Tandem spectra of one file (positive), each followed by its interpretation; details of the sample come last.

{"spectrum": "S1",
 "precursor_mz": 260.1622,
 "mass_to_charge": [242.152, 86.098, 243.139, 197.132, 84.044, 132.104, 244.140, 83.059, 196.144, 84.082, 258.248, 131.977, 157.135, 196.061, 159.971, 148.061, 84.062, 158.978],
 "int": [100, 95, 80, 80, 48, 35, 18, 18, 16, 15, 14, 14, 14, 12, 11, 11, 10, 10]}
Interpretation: Composition C11H22N3O4+; not identified further. This scan alone may not settle the call. Retention 70 s.

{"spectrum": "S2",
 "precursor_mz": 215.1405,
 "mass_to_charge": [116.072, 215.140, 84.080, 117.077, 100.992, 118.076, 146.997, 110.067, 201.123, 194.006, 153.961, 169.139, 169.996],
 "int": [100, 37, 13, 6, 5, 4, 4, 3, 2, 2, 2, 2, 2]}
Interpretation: Ion C10H19N2O3+, likely [M+H]+ of C10H18N2O3; structure open. This scan alone may not settle the call. Retention 71 s.
Chance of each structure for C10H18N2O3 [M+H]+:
- Valylproline, CC(C)C(N)C(=O)N1CCCC1C(=O)O, p=0.11
- not listed, p=0.89
Peak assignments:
- 215.140 = C10H19N2O3+ (precursor)
- 116.072 = C5H10NO2+ (C5H9NO lost)
- 84.080 = C5H10N+ (C5H9NO3 lost)

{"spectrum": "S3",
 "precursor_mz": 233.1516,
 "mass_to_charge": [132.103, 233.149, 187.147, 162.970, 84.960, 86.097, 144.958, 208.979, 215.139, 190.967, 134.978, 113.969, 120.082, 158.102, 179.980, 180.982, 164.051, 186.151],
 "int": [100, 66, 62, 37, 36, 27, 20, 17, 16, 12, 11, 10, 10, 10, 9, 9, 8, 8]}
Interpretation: Precursor loses CH2O2 to 187.147. By mass alone: 86.097 C5H12N+. Retention 71 s.

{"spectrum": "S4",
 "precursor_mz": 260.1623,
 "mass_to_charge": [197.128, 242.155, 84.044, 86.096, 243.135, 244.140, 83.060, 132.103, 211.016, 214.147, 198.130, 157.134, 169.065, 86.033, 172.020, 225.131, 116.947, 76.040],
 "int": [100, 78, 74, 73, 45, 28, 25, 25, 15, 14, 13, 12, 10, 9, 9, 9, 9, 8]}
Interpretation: Composition C11H22N3O4+; not identified further. This scan alone may not settle the call. Retention 72 s.

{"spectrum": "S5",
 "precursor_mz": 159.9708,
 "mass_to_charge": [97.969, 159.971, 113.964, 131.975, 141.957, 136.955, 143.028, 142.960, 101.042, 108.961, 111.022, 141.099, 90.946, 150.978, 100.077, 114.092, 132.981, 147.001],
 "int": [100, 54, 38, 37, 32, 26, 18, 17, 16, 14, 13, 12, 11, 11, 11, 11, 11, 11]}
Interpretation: Ion formula probably C4H2NO4S+. Retention 73 s.

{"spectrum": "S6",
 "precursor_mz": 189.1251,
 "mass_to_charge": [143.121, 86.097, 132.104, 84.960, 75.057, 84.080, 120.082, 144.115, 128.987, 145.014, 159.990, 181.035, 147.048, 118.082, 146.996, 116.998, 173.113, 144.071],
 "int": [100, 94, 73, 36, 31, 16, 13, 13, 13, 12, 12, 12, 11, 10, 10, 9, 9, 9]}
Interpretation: Ion C8H17N2O3+, likely [M+H]+ of C8H16N2O3; structure open. Retention 74 s.

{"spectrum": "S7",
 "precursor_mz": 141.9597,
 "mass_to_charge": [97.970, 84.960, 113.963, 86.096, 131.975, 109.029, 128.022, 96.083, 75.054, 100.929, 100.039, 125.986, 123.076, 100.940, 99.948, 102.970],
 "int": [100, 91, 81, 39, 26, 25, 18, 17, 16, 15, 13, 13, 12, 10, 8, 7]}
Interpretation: Reads as inorganic or metal-containing ion. Retention 74 s.

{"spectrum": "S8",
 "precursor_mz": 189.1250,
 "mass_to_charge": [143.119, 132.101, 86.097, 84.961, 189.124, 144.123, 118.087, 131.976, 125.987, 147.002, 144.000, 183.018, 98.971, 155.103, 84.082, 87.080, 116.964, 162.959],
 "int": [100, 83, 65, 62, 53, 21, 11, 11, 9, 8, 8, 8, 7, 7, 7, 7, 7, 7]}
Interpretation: Tentatively Gly-Leu, CC(C)CC(NC(=O)CN)C(=O)O or a related isomer (C8H16N2O3, [M+H]+). Retention 74 s.

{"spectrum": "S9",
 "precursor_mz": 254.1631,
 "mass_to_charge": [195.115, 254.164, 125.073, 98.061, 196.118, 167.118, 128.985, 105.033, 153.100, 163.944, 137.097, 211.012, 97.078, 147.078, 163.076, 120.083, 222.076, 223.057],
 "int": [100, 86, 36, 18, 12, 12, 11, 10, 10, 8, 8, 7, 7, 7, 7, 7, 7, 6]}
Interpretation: Ion formula probably C11H20N5O2+. This scan alone may not settle the call. Retention 78 s.
Chance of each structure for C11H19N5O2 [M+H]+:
- Verpacamide A, NC(N)=NCCCC1NC(=O)C2CCCN2C1=O, p=0.21
- not listed, p=0.79
Peak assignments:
- 254.164 = C11H20N5O2+ (precursor)
- 195.115 = C10H15N2O2+ (CH5N3 lost)
- 167.118 = C7H13N5+•
- 125.073 = C6H9N2O+ (C5H11N3O lost)
- 120.083 = C8H10N+ (C3H10N4O2 lost)
- 105.033 = C7H5O+ (C4H15N5O lost)
- 98.061 = C5H8NO+ (C6H12N4O lost)
- 97.078 = C5H9N2+ (C6H11N3O2 lost)

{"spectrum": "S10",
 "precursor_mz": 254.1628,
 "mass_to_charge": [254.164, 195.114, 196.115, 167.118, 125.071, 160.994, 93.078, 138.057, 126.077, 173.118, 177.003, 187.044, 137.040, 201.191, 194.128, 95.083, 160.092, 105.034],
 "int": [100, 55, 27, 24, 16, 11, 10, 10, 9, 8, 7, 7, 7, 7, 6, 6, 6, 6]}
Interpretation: Ion formula probably C11H20N5O2+. This scan alone may not settle the call. Retention 80 s.
Chance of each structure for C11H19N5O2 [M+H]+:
- Verpacamide A, NC(N)=NCCCC1NC(=O)C2CCCN2C1=O, p=0.21
- not listed, p=0.79
Peak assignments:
- 254.164 = C11H20N5O2+ (precursor)
- 195.114 = C10H15N2O2+ (CH5N3 lost)
- 167.118 = C9H15N2O+ (C2H5N3O lost)
- 138.057 = C7H8NO2+ (C4H12N4 lost)
- 105.034 = C7H5O+ (C4H15N5O lost)

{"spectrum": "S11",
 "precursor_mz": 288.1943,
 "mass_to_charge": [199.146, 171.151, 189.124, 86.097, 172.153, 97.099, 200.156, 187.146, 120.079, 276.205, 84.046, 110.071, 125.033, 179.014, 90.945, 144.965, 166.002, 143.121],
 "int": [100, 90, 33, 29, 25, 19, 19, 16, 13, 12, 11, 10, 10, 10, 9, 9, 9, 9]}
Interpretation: Ion C13H26N3O4+, likely [M+H]+ of C13H25N3O4; structure open. Retention 81 s.
Peak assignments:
- 199.146 = C10H19N2O2+ (C3H7NO2 lost)
- 189.124 = C8H17N2O3+ (C5H9NO lost)
- 187.146 = C9H19N2O2+ (C4H7NO2 lost)
- 171.151 = C9H19N2O+ (C4H7NO3 lost)
- 110.071 = C5H8N3+ (C8H18O4 lost)
- 86.097 = C5H12N+
- 84.046 = C4H6NO+

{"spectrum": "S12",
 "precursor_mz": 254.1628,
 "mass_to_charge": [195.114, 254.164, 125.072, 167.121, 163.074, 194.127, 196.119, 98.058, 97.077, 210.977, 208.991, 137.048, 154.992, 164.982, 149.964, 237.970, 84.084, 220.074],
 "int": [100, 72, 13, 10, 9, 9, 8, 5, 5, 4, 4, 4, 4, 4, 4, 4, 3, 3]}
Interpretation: Ion formula probably C11H20N5O2+. This scan alone may not settle the call. Retention 81 s.
Chance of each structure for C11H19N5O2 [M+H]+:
- Verpacamide A, NC(N)=NCCCC1NC(=O)C2CCCN2C1=O, p=0.25
- not listed, p=0.75
Peak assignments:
- 254.164 = C11H20N5O2+ (precursor)
- 195.114 = C10H15N2O2+ (CH5N3 lost)
- 125.072 = C6H9N2O+ (C5H11N3O lost)
- 97.077 = C5H9N2+ (C6H11N3O2 lost)

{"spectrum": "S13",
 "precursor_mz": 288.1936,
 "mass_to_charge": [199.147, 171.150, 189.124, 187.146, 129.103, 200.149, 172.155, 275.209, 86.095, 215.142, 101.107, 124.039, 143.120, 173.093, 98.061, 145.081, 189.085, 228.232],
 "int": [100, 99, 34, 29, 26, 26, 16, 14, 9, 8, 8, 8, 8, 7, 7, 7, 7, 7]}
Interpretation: Ion C13H26N3O4+, likely [M+H]+ of C13H25N3O4; structure open. Retention 82 s.
Peak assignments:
- 215.142 = C10H19N2O3+ (C3H7NO lost)
- 199.147 = C10H19N2O2+ (C3H7NO2 lost)
- 189.124 = C8H17N2O3+ (C5H9NO lost)
- 187.146 = C9H19N2O2+ (C4H7NO2 lost)
- 173.093 = C7H13N2O3+ (C6H13NO lost)
- 171.150 = C9H19N2O+ (C4H7NO3 lost)
- 143.120 = C7H15N2O+ (C6H11NO3 lost)
- 129.103 = C6H13N2O+ (C7H13NO3 lost)
- 101.107 = C5H13N2+ (C8H13NO4 lost)
- 98.061 = C5H8NO+ (C8H18N2O3 lost)

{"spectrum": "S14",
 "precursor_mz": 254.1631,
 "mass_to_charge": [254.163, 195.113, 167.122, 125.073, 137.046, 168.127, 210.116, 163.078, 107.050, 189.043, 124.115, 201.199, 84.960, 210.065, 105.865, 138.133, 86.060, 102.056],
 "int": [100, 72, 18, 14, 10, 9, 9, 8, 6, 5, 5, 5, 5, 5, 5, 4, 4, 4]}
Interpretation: Ion formula probably C11H20N5O2+. This scan alone may not settle the call. Retention 82 s.
Chance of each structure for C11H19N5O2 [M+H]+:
- Verpacamide A, NC(N)=NCCCC1NC(=O)C2CCCN2C1=O, p=0.25
- not listed, p=0.75
Peak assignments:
- 254.163 = C11H20N5O2+ (precursor)
- 195.113 = C8H13N5O+•
- 125.073 = C6H9N2O+ (C5H11N3O lost)
- 107.050 = C7H7O+ (C4H13N5O lost)
- 102.056 = C4H8NO2+ (C7H12N4 lost)
- 86.060 = C4H8NO+ (C7H12N4O lost)

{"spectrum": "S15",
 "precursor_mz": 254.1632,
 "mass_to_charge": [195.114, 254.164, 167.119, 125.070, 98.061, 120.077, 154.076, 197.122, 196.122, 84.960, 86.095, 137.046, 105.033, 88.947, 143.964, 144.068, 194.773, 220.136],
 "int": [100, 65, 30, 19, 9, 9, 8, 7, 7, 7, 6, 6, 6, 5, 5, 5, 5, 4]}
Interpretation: Ion formula probably C11H20N5O2+. This scan alone may not settle the call. Retention 82 s.
Chance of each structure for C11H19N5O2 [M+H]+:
- Verpacamide A, NC(N)=NCCCC1NC(=O)C2CCCN2C1=O, p=0.21
- not listed, p=0.79
Peak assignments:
- 254.164 = C11H20N5O2+ (precursor)
- 195.114 = C10H15N2O2+ (CH5N3 lost)
- 167.119 = C9H15N2O+ (C2H5N3O lost)
- 137.046 = C5H5N4O+ (C6H15NO lost)
- 120.077 = C3H10N3O2+ (C8H10N2 lost)
- 105.033 = C7H5O+ (C4H15N5O lost)
- 98.061 = C5H8NO+ (C6H12N4O lost)

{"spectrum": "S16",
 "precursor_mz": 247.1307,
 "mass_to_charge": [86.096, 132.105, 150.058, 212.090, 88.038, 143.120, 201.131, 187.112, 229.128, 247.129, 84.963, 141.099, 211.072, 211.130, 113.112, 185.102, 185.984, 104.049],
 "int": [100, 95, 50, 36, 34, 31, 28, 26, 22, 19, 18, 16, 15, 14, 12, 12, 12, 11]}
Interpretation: Ion C10H19N2O5+, likely [M+H]+ of C10H18N2O5; structure open. Much of the strong signal is not assigned to this ion. Retention 83 s.

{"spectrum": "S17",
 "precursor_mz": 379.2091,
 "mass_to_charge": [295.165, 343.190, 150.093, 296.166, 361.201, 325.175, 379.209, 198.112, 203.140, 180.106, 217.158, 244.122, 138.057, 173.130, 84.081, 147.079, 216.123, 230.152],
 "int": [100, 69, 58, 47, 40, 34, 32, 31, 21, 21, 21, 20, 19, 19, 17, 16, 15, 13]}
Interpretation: Ion formula probably C16H31N2O8+. This scan alone may not settle the call. Retention 85 s.
Peak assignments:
- 379.209 = C16H31N2O8+ (precursor)
- 361.201 = C16H29N2O7+ (H2O lost)
- 343.190 = C16H27N2O6+ (2 H2O lost)
- 244.122 = C11H18NO5+ (C5H13NO3 lost)
- 203.140 = C9H19N2O3+ (C7H12O5 lost)
- 173.130 = C8H17N2O2+
- 150.093 = C9H12NO+
- 138.057 = C7H8NO2+
- 84.081 = C5H10N+

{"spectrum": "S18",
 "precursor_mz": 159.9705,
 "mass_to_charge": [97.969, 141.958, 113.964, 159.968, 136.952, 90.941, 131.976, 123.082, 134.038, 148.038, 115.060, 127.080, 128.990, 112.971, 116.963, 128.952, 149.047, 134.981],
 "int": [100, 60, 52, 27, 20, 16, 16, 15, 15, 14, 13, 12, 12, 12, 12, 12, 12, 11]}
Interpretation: Ion formula probably C4H2NO4S+. Retention 85 s.

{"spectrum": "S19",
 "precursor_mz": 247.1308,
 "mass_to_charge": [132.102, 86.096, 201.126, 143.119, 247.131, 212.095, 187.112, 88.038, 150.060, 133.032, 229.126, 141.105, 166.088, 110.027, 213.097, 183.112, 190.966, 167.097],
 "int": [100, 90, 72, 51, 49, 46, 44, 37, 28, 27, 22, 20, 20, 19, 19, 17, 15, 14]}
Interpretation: Ion C10H19N2O5+, likely [M+H]+ of C10H18N2O5; structure open. Class: Carboxylic acids and derivatives. This scan alone may not settle the call. Retention 86 s.
Chance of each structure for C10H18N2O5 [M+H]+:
- aspartylleucine, CC(C)CC(NC(=O)C(N)CC(=O)O)C(=O)O, p=0.13
- Asp-Ile, CCC(C)C(NC(=O)C(N)CC(=O)O)C(=O)O, p=0.06
- not listed, p=0.81
Peak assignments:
- 247.131 = C10H19N2O5+ (precursor)
- 212.095 = C10H14NO4+ (H2O + NH3 lost)
- 201.126 = C9H17N2O3+ (CH2O2 lost)
- 166.088 = C9H12NO2+ (CH7NO3 lost)
- 143.119 = C7H15N2O+ (C3H4O4 lost)
- 132.102 = C6H14NO2+ (C4H5NO3 lost)
- 86.096 = C5H12N+ (C5H7NO5 lost)

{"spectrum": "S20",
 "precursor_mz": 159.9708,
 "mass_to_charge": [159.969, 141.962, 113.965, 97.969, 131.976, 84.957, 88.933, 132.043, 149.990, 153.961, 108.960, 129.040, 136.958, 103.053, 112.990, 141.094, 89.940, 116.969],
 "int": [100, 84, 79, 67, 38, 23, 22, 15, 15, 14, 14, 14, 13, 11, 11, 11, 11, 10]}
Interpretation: Reads as inorganic or metal-containing ion. Retention 86 s.

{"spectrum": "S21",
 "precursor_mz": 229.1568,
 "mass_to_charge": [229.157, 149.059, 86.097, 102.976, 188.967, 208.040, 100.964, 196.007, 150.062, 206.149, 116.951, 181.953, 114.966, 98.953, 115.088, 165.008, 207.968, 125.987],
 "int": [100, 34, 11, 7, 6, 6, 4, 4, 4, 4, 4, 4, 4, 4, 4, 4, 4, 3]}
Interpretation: By mass alone: 115.088 C5H11N2O+, 86.097 C5H12N+. Retention 87 s.

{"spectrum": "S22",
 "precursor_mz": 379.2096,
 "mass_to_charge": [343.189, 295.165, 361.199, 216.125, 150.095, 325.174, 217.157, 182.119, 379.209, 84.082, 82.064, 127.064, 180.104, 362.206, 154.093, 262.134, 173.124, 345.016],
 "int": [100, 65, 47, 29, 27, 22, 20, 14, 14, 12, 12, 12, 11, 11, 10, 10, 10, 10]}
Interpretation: Ion formula probably C16H31N2O8+. This scan alone may not settle the call. Retention 87 s.
Peak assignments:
- 379.209 = C16H31N2O8+ (precursor)
- 361.199 = C16H29N2O7+ (H2O lost)
- 343.189 = C16H27N2O6+ (2 H2O lost)
- 262.134 = C14H18N2O3+•
- 217.157 = C10H21N2O3+ (C6H10O5 lost)
- 216.125 = C10H18NO4+ (C6H13NO4 lost)
- 182.119 = C10H16NO2+ (C6H15NO6 lost)
- 180.104 = C10H14NO2+ (C6H17NO6 lost)
- 84.082 = C5H10N+

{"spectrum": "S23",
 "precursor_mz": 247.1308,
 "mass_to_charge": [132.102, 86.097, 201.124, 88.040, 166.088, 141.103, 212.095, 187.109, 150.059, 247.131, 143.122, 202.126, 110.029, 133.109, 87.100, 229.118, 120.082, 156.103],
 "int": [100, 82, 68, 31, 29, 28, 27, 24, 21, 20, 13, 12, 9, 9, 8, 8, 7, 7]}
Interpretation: Ion C10H19N2O5+, likely [M+H]+ of C10H18N2O5; structure open. Class: Carboxylic acids and derivatives. Retention 88 s.
Chance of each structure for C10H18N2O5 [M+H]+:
- aspartylleucine, CC(C)CC(NC(=O)C(N)CC(=O)O)C(=O)O, p=0.30
- Asp-Ile, CCC(C)C(NC(=O)C(N)CC(=O)O)C(=O)O, p=0.23
- not listed, p=0.47
Peak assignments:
- 247.131 = C10H19N2O5+ (precursor)
- 212.095 = C10H14NO4+ (H2O + NH3 lost)
- 201.124 = C9H17N2O3+ (CH2O2 lost)
- 187.109 = C8H15N2O3+ (C2H4O2 lost)
- 166.088 = C9H12NO2+ (CH7NO3 lost)
- 156.103 = C8H14NO2+ (C2H5NO3 lost)
- 141.103 = C7H13N2O+ (C3H6O4 lost)
- 132.102 = C6H14NO2+ (C4H5NO3 lost)
- 120.082 = C8H10N+ (C2H9NO5 lost)
- 88.040 = C3H6NO2+ (C7H13NO3 lost)
- 86.097 = C5H12N+ (C5H7NO5 lost)

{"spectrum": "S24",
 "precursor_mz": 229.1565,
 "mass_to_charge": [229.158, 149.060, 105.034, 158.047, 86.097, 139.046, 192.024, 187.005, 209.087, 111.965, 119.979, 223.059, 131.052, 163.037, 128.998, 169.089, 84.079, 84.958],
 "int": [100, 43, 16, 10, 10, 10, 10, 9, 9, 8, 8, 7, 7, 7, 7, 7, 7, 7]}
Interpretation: By mass alone: 86.097 C5H12N+. Retention 88 s.

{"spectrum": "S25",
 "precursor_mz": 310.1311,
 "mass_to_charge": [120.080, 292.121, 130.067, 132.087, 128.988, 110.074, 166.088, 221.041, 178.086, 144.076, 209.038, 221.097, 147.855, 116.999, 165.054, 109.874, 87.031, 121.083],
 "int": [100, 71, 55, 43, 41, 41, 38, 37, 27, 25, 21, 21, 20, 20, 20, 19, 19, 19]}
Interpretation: Precursor loses H2O to 292.121, C6H12O6 to 130.067. By mass alone: 130.067 C9H8N+. Retention 88 s.

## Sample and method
Source: Homo sapiens
Mass spectrometer: maXis
Recent antibiotic use: <1 month
Material: stool
Extract: ethanol extraction
Clinical group: rotavirus vaccine responder
Study: CMI - UVA Fecal Metabolomics 10.11.2018
Keywords: CMI, GNPS, Fecal, Metabolomics
Accession: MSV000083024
